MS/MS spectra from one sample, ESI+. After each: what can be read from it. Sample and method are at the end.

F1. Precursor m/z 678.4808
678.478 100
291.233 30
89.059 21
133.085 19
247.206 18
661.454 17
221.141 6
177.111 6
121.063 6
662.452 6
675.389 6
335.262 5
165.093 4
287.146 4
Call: Mass differences fit NH3 to 661.454. Small ions: 133.085 C6H13O3+, 89.059 C4H9O2+. No confident formula. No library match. Observed at 6.4 min.

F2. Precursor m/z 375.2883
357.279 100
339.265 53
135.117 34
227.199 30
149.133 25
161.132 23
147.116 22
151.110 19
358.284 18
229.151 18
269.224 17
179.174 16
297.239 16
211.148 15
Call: Fragments: 227.199 C14H27O2+, 135.117 C10H15+. Composition C24H39O3+; not identified further. Observed at 6.4 min.

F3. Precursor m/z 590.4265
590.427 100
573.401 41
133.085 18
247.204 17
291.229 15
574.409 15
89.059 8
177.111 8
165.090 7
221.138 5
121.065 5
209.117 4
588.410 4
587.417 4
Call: Fragments: 247.204 C17H27O+, 209.117 C12H17O3+, 165.090 C10H13O2+. Ion formula probably C31H60NO9+. Observed at 6.4 min.

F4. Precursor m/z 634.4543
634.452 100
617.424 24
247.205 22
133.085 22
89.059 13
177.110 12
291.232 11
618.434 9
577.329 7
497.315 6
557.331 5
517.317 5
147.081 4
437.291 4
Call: Small ions: 89.059 C4H9O2+. No confident formula. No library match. Observed at 6.4 min.

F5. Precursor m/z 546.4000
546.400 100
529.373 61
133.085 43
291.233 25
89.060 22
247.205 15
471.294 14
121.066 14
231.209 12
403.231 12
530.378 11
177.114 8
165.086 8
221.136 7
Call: Mass differences fit NH3 to 529.373. Main product ions: 529.373 C29H53O8+, 403.231 C20H35O8+, 247.205 C17H27O+. Tentatively CCCCCCCCCc1ccc(OCCOCCOCCOCCOCCOCCOCCO)cc1 or a related isomer (C29H52O8, [M+NH4]+). (p = 0.52). Observed at 6.4 min.
Ranked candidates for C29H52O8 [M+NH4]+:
CCCCCCC(C)(C)c1ccc(OCCOCCOCCOCCOCCOCCOCCO)cc1, p=0.21
CCCCCCCCCc1ccc(OCCOCCOCCOCCOCCOCCOCCO)cc1, p=0.12
something else, p=0.67

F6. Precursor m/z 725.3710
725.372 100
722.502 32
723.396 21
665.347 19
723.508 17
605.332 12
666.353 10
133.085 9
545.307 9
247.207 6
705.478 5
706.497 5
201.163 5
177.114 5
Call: Mass differences fit C6H12O6 to 545.307. Ion formula probably C35H58NaO14+. This scan alone may not settle the call. Observed at 6.5 min.

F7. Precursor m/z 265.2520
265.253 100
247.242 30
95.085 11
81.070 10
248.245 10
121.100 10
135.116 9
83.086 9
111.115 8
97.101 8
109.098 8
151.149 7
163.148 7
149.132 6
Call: Mass differences fit H2O to 247.242. Fragments: 163.148 C12H19+, 135.116 C10H15+, 97.101 C7H13+, 95.085 C7H11+, 83.086 C6H11+, 81.070 C6H9+. Composition C18H33O+; not identified further. Observed at 6.5 min.

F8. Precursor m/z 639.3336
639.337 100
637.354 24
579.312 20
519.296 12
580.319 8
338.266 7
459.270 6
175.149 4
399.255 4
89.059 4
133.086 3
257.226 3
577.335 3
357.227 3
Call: Mass differences fit C2H4O2 to 579.312, C6H12O6 to 459.270. No confident formula. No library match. Observed at 6.6 min.

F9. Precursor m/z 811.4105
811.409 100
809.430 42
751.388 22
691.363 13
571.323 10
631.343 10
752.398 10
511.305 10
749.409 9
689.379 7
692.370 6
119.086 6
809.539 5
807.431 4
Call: Mass differences fit C2H4O2 to 751.388. Ion formula probably C41H63O16+. This scan alone may not settle the call. Observed at 6.6 min.

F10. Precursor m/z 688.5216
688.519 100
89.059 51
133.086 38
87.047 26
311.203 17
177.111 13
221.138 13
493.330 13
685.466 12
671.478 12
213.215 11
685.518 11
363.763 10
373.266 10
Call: Composition C34H74NO12+; not identified further. This scan alone may not settle the call. Observed at 6.6 min.

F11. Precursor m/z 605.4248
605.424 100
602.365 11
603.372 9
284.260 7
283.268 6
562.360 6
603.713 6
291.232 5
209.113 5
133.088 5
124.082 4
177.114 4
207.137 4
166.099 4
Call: Ion formula probably C32H61O10+. This scan alone may not settle the call. Observed at 6.6 min.

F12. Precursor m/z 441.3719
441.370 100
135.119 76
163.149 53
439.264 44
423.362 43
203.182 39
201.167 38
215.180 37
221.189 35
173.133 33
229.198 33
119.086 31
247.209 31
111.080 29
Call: Mass differences fit H2O to 423.362. Main product ions: 423.362 C30H47O+, 221.189 C15H25O+. Composition C30H49O2+; not identified further. Some main peaks are unassigned, so the spectrum may be mixed. Observed at 6.6 min.

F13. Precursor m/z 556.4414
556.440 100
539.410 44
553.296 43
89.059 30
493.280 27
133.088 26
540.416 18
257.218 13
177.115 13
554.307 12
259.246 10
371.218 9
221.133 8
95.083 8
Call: Composition C28H62NO9+; not identified further. This scan alone may not settle the call. Observed at 6.6 min.

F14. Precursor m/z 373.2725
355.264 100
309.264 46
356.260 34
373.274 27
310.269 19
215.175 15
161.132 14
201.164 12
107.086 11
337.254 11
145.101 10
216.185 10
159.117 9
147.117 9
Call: Composition C24H37O3+; not identified further. This scan alone may not settle the call. Observed at 6.6 min.

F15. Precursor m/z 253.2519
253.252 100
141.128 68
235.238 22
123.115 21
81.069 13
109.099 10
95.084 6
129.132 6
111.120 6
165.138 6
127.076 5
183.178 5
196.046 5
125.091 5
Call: Ion formula probably C17H33O+. This scan alone may not settle the call. (p = 0.86). Observed at 6.7 min.
Ranked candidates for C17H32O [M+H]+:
heptadec-12-en-2-one, CCCCC=CCCCCCCCCCC(C)=O, p=0.11
heptadec-16-en-7-one, C=CCCCCCCCCC(=O)CCCCCC, p=0.07
heptadec-16-en-2-one, C=CCCCCCCCCCCCCCC(C)=O, p=0.06
something else, p=0.76

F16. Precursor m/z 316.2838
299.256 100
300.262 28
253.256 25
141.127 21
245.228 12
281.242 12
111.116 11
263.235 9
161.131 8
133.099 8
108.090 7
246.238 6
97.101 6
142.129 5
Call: Mass differences fit NH3 to 299.256. Ion formula probably C18H38NO3+. This ion alone may not settle the call. (p = 0.88). Observed at 6.7 min.

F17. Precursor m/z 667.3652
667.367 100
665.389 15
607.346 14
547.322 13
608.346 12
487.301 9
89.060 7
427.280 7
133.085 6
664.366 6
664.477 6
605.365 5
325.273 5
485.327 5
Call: Mass differences fit C6H12O6 to 487.301. Small ions: 89.060 C4H9O2+. No confident formula. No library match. Observed at 6.7 min.

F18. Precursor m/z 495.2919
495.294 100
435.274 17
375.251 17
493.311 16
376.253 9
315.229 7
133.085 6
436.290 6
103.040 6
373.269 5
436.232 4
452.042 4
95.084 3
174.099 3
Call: Mass differences fit C6H12O6 to 315.229. Small ions: 133.085 C6H13O3+. No confident formula. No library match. Observed at 6.7 min.

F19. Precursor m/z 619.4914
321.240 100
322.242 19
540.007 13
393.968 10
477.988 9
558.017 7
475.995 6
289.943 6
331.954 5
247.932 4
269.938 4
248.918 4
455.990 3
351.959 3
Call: Composition C36H68NaO6+; not identified further. Observed at 6.7 min.

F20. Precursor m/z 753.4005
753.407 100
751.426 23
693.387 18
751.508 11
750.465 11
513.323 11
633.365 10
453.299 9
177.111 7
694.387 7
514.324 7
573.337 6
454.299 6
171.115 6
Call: Mass differences fit C6H12O6 to 573.337. No confident formula. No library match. Observed at 6.7 min.

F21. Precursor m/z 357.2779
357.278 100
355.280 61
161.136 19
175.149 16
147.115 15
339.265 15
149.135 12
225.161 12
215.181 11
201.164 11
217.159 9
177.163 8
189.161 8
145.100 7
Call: Main product ions: 217.159 C15H21O+, 201.164 C15H21+. Ion formula probably C24H37O2+. Observed at 6.7 min.

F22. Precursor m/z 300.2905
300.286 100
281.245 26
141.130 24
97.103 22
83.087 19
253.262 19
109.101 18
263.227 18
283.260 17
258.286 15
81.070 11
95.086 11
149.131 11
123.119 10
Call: Small ions: 81.070 C6H9+. No confident formula. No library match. Observed at 6.8 min.

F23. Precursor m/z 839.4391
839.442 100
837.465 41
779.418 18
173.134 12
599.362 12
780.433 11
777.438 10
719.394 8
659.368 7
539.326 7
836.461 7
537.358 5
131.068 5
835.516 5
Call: Mass differences fit C2H4O2 to 779.418. Ion formula probably C41H68NaO16+. This scan alone may not settle the call. Observed at 6.8 min.

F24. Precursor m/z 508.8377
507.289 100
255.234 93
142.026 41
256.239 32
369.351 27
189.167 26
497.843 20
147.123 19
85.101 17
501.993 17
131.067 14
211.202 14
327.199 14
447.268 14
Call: Small ions: 147.123 C5H15N4O+, 85.101 C6H13+. No confident formula. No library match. Observed at 6.8 min.

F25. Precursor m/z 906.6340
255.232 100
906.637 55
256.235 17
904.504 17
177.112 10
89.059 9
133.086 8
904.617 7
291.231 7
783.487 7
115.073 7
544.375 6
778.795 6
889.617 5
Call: Likely CCCCCCCCCCCCCC(=O)OCCOCCOCCOCCOCCOCCOCCOCCOCCOCCOCCOCCOCCOCCOCCO or a close isomer (C44H88O17, [M+NH4]+). Class: Fatty Acyls. This scan alone may not settle the call. (p = 0.73). Observed at 6.8 min.
Ranked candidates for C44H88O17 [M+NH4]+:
CCCCCCCCCCCCCC(=O)OCCOCCOCCOCCOCCOCCOCCOCCOCCOCCOCCOCCOCCOCCOCCO, p=0.73
something else, p=0.27

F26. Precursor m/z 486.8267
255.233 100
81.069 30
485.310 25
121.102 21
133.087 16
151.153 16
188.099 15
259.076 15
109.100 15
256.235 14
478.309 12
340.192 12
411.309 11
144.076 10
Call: Small ions: 144.076 C5H10N3O2+, 81.069 C6H9+. No confident formula. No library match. Observed at 6.8 min.

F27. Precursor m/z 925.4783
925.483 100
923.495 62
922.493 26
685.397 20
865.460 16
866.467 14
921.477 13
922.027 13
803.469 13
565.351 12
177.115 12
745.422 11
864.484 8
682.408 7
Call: No confident formula. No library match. Observed at 6.8 min.

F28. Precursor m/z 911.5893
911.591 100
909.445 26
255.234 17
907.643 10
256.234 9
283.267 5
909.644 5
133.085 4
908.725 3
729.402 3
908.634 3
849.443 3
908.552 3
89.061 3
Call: Composition C44H88NaO17+; not identified further. This ion alone may not settle the call. Observed at 6.8 min.

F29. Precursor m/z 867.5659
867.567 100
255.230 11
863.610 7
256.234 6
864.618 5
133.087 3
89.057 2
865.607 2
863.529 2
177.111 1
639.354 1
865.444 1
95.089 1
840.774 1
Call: Ion formula probably C42H84NaO16+. This ion alone may not settle the call. Observed at 6.8 min.

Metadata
Source: Homo sapiens
Instrument: maXis impact HD
Method: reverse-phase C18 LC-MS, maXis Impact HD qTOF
Extract: 90% ethanol-water
Material: stool (fecal swab)
Study: American Gut Phase 1 - Metabolomics
Accession: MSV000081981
